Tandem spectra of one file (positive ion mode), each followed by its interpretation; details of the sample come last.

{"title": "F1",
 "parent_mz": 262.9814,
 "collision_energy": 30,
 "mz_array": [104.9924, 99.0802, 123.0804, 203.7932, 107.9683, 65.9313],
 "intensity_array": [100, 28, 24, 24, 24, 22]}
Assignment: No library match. No formula scored well. The spectrum may be mixed. Observed at 0.2 min.

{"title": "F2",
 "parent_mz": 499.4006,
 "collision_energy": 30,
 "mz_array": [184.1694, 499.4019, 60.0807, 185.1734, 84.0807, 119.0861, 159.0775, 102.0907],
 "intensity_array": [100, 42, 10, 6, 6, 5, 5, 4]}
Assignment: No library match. Tentative formulas, best first: C30H51N4O2+ (72% of fragment height). By mass alone: 84.0807 C5H10N+, 60.0807 C3H10N+. Observed at 0.7 min.

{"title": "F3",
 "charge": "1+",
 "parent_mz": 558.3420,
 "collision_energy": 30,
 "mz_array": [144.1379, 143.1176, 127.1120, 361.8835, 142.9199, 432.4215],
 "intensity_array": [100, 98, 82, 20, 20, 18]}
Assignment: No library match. No formula scored well. By mass alone: 144.1379 C8H18NO+, 143.1176 C7H15N2O+, 127.1120 C8H15O+. Observed at 0.7 min.

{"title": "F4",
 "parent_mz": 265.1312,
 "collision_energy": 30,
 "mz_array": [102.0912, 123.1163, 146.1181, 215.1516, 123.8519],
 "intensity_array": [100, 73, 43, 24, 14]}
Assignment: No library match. No formula scored well. By mass alone: 123.1163 C9H15+, 102.0912 C5H12NO+. Observed at 0.8 min.

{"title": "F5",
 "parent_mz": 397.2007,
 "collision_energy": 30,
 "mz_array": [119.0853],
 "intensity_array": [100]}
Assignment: Ion formula C24H29O5+; adduct and structure open. Observed at 0.8 min.
Peak formulas, by exact mass: 119.0853 = C9H11+
Chance of each structure for C24H30O6 [M+H-H2O]+: Dimethyldibenzylidene sorbitol, Cc1ccc(C2OC3COC(c4ccc(C)c(C)c4)OC3C(C(O)CO)O2)cc1C (0.21); Cc1ccc(C)c(C2OC3COC(c4cc(C)ccc4C)OC3C(C(O)CO)O2)c1 (0.07); something else (0.72)

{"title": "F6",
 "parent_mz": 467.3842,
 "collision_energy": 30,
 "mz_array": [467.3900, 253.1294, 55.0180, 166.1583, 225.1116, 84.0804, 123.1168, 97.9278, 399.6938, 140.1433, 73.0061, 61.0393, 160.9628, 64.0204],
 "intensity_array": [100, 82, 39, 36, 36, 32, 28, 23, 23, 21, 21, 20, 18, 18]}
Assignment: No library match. No formula scored well. By mass alone: 140.1433 C9H18N+, 123.1168 C9H15+, 84.0804 C5H10N+, 55.0180 C3H3O+. Possible markers: 84.0804 (lysine or pipecolate immonium). Observed at 0.9 min.

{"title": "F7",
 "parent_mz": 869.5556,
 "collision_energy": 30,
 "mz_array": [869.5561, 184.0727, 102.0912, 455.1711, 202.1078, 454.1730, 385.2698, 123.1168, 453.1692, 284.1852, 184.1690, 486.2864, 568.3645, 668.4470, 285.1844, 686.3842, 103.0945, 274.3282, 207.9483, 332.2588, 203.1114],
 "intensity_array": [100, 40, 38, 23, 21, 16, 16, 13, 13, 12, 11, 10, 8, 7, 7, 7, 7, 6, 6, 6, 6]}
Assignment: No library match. No formula scored well. By mass alone: 123.1168 C9H15+, 102.0912 C5H12NO+. The spectrum may be mixed. Observed at 1.0 min.

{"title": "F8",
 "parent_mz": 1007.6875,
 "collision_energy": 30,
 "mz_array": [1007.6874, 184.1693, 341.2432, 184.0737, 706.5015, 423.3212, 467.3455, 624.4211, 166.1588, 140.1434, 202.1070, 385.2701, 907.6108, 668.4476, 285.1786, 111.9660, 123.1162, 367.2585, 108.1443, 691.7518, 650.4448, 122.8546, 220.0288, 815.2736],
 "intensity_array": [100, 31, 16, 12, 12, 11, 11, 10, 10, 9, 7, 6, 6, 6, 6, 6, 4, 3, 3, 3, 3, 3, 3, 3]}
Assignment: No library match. No formula scored well. By mass alone: 166.1588 C11H20N+, 140.1434 C9H18N+, 123.1162 C9H15+. Observed at 1.1 min.

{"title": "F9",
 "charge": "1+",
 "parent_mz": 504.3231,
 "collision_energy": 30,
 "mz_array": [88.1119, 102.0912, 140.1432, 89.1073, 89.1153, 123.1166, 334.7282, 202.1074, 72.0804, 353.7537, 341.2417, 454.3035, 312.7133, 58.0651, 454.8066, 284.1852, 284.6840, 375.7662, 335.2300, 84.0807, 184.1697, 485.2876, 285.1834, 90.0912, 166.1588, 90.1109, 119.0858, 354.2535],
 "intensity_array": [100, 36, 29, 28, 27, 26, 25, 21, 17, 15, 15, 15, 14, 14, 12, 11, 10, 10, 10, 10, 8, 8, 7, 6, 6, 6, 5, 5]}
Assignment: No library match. No formula scored well. By mass alone: 166.1588 C11H20N+, 140.1432 C9H18N+, 123.1166 C9H15+, 119.0858 C9H11+, 102.0912 C5H12NO+, 90.0912 C4H12NO+, 89.1073 C4H13N2+, 88.1119 C5H14N+, 84.0807 C5H10N+, 72.0804 C4H10N+, 58.0651 C3H8N+. The spectrum may be mixed. Observed at 1.1 min.

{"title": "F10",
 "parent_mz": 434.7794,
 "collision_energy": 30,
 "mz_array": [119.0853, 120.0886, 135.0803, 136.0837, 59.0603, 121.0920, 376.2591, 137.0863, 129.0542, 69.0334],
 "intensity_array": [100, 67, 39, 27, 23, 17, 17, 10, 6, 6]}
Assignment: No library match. No formula scored well. By mass alone: 135.0803 C9H11O+, 129.0542 C6H9O3+, 119.0853 C9H11+, 69.0334 C4H5O+, 59.0603 C2H7N2+. The spectrum may be mixed. Observed at 1.1 min.

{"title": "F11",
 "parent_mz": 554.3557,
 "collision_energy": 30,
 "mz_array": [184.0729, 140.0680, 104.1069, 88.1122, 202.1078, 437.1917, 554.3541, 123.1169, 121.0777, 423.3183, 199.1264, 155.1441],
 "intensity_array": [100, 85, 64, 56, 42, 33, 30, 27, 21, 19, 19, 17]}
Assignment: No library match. No formula scored well. By mass alone: 123.1169 C9H15+, 104.1069 C5H14NO+, 88.1122 C5H14N+. Possible markers: 104.1069 (choline). Observed at 1.1 min.

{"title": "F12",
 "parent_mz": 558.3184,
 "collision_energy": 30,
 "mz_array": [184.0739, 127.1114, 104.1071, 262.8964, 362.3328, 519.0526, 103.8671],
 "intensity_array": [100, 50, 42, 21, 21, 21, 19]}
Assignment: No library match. No formula scored well. By mass alone: 127.1114 C8H15O+, 104.1071 C5H14NO+. Possible markers: 104.1071 (choline). Observed at 1.2 min.

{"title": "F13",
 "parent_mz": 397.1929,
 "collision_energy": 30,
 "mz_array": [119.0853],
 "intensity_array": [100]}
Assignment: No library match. Tentative formulas, best first: C25H30ClO2+ (89% of fragment height). By mass alone: 119.0853 C9H11+. Observed at 1.2 min.

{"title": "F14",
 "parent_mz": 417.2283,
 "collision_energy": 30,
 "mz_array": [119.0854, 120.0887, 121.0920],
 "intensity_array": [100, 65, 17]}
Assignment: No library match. Tentative formulas, best first: C25H29N4O2+ (79% of fragment height). If right, neutral C25H28N4O2, [M+H]+. By mass alone: 119.0854 C9H11+. Observed at 1.2 min.

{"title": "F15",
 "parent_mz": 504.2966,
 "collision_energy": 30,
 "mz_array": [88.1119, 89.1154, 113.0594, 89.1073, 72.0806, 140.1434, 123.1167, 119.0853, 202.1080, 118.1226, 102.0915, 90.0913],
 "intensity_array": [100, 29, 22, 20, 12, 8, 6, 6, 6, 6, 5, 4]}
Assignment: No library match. No formula scored well. By mass alone: 140.1434 C9H18N+, 123.1167 C9H15+, 119.0853 C9H11+, 118.1226 C6H16NO+, 113.0594 C6H9O2+, 102.0915 C5H12NO+, 89.1073 C4H13N2+, 88.1119 C5H14N+, 72.0806 C4H10N+. Observed at 1.3 min.

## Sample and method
Sample origin: Caenorhabditis elegans
Instrument: Thermo Orbitrap ID-X Tribrid
Medium: NGM plates with OP50, 51 mM NaCl
Time: day 1 adult
Genotype: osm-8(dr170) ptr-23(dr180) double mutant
Material: whole worms (day 1 adults)
Method: positive mode lipidomics, C18
Sample: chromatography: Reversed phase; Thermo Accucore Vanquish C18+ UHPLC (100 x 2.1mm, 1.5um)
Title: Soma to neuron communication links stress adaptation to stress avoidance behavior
